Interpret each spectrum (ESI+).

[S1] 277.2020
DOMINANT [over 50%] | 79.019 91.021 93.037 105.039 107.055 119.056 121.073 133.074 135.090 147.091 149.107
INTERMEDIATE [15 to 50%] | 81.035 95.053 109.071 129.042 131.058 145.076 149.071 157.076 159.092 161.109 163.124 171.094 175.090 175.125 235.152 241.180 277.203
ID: Precursor loses C3H6 to 235.152. By mass alone: 149.107 C9H13N2+, 147.091 C9H11N2+. Retention 5.9 min.

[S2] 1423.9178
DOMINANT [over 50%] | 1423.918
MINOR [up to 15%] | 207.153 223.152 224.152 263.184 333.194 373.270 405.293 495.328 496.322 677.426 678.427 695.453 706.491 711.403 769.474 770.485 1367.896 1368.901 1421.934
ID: Tentative composition C75H119N14O13+. Retention 6.0 min.

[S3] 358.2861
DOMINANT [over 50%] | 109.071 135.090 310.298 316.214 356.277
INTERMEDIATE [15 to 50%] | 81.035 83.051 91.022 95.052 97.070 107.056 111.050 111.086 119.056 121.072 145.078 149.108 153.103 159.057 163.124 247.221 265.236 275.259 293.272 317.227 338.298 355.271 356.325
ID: By mass alone: 153.103 C8H13N2O+. Retention 6.1 min.

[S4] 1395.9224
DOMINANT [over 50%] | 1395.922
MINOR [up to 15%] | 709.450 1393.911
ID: Ion formula C74H132NaO22+; adduct and structure open. Another ion of the same compound would help confirm this. Retention 6.7 min.

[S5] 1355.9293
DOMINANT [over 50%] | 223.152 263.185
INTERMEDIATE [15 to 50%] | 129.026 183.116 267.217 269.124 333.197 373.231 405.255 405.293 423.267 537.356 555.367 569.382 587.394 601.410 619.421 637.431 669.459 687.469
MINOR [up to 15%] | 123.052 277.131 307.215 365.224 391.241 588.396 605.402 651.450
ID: Likely Symplocolide A, COC1CC(O)CC(=O)OC(C(C)C(O)C(C)CCC2CC(OC)CC(C)O2)C(C)C(O)CC(O)C(C)C(OC)CC2CC=CC(CC(OC)CC(O)CC(=O)OC(C(C)C(O)C(C)CCC3CC(OC)CC(C)O3)C(C)C(O)CC(O)C(C)C(OC)CC3CC=CC(C1)O3)O2 or a close isomer (C74H132O22, [M+H-H2O]+). Much of the strong signal is not assigned to this ion. Retention 6.5 min.

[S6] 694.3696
DOMINANT [over 50%] | 694.370 [C36H53N3NaO9+ (precursor)]
MINOR [up to 15%] | 107.056 121.072 [C5H10N2Na+] 123.052 [C4H8N2NaO+] 147.092 [C9H11N2+] 155.081 [C7H11N2O2+] 183.116 [C14H15+] 197.097 [C14H13O+] 223.152 256.137 [C9H22NO7+] 282.153 [C11H24NO7+] 311.142 329.152 337.158 351.176 369.188 377.194 383.127 395.203 480.238 482.211 483.219 577.289 595.300 596.302 677.426 691.436 692.427
ID: [M+Na]+ of C36H53N3O9; best candidate, uncertain: palmyramide A, CCCC1OC(=O)C(C(C)C)N=C(O)C(C(C)C)N(C)C(=O)C2CCCN2C(=O)C(Cc2ccccc2)OC(=O)C(C)OC(=O)C1(C)C. A better scan would help confirm this. Retention 5.7 min.
Possible structures for C36H53N3O9 [M+Na]+ (probability): palmyramide A, CCCC1OC(=O)C(C(C)C)N=C(O)C(C(C)C)N(C)C(=O)C2CCCN2C(=O)C(Cc2ccccc2)OC(=O)C(C)OC(=O)C1(C)C, p=0.70; none of these, p=0.30

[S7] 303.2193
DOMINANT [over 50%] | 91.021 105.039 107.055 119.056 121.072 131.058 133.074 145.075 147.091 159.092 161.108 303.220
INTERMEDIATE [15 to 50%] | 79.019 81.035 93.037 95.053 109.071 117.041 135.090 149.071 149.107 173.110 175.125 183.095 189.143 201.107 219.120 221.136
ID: Not annotated. Retention 6.3 min.

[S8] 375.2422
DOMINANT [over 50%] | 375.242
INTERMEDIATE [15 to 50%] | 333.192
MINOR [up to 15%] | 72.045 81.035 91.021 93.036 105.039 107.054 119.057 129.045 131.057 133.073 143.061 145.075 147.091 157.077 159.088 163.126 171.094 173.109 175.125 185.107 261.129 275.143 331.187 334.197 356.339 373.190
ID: Precursor loses C3H6 to 333.192. By mass alone: 147.091 C9H11N2+, 72.045 C3H6NO+. Retention 5.8 min.

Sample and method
Species: Rivulariaceae (cyanobacteria)
Acquired on: maXis
Study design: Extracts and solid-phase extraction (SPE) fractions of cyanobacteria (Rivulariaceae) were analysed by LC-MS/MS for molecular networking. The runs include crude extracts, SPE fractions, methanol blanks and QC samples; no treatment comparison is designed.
Method: C18 reversed phase LC-MS/MS, maXis Q-TOF, ESI
Extract: crude extract
Dataset: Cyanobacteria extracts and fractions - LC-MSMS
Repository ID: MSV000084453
